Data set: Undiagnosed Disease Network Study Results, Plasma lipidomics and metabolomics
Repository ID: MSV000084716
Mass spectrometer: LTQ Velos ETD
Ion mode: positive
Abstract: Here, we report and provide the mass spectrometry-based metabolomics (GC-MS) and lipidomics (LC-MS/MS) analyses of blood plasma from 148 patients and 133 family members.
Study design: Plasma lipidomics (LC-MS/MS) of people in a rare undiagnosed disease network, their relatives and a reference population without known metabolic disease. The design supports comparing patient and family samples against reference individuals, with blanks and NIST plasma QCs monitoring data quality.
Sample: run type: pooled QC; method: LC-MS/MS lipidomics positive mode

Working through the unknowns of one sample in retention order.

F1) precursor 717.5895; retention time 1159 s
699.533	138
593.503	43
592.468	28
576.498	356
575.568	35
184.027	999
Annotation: Ion formula probably C40H82N2O6P+.

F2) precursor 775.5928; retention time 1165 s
775.596	94	C42H84N2O8P+ (precursor)
716.522	251	C39H75NO8P+ (loss of C3H9N)
592.529	749	C37H70NO4+
591.525	23
570.548	536
474.297	58	C24H45NO6P+
427.222	24
272.297	26
225.221	21
184.073	38
146.982	999
Annotation: Ion formula probably C42H84N2O8P+. This scan alone may not settle the call.

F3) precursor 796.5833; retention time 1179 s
737.510	114	C42H74O8P+ (loss of C3H9N)
736.490	158
613.576	21
612.545	31
184.853	20
184.032	999
Annotation: Ion formula probably C45H83NO8P+.

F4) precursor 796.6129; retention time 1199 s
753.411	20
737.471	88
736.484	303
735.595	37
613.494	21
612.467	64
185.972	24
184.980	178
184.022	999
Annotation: Ion formula probably C46H85NO7P+. What was isolated is the M+2 isotope of that ion.

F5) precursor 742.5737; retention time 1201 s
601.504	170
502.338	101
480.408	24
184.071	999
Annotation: Ion formula probably C42H81NO7P+. Another ion of the same compound would help confirm this.

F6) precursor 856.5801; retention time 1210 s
856.584	35	C48H84NNaO8P+ (precursor)
797.509	179	C45H75NaO8P+ (loss of C3H9N)
673.516	999
651.535	194	C43H71O4+
513.238	39
469.268	21
146.982	323	C2H5NaO4P+
Annotation: A weak lead: PC 40:6, C48H84NO8P, [M+Na]+.

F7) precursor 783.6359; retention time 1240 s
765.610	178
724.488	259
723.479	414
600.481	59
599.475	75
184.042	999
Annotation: Ion formula C45H88N2O6P+; adduct and structure open. This scan alone may not settle the call.

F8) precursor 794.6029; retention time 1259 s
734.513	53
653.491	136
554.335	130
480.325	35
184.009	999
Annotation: Ion formula probably C46H85NO7P+. This scan alone may not settle the call.

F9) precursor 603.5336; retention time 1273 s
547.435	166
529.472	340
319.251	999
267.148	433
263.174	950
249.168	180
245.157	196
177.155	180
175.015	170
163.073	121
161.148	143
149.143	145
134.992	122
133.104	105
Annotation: Ion formula probably C39H71O4+. This scan alone may not settle the call. Some main peaks are unassigned, so the spectrum may be mixed.

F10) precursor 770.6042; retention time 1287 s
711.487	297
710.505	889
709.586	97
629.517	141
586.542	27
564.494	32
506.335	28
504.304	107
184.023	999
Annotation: Ion formula probably C44H85NO7P+. This scan alone may not settle the call.

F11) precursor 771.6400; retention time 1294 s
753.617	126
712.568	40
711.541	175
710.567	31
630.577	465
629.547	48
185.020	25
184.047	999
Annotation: Ion formula probably C44H88N2O6P+. This scan alone may not settle the call.

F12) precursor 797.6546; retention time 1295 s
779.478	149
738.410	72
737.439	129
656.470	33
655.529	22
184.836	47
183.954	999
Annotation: Ion formula probably C46H90N2O6P+. This scan alone may not settle the call.

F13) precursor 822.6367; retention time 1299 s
763.455	438
762.643	64
639.440	116	C36H64O7P+
183.979	999
Annotation: A weak lead: PC 40:3, C48H90NO8P, [M+H-H2O]+.

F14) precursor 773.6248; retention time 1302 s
632.620	24
198.062	159
186.014	41
185.047	146	C11H7NO2+•
184.022	999
Annotation: A weak lead: HexCer 37:2;O3, C43H81NO9, [M+NH4]+. This scan alone may not settle the call.

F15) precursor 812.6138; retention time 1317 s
753.499	317
752.557	999	C43H79NO7P+ (loss of C3H8O)
751.712	137
629.520	64
628.540	161	C41H72O4+•
627.495	26
184.021	268
Annotation: A weak lead: PC 38:3, C46H86NO8P, [M+H]+. This scan alone may not settle the call.
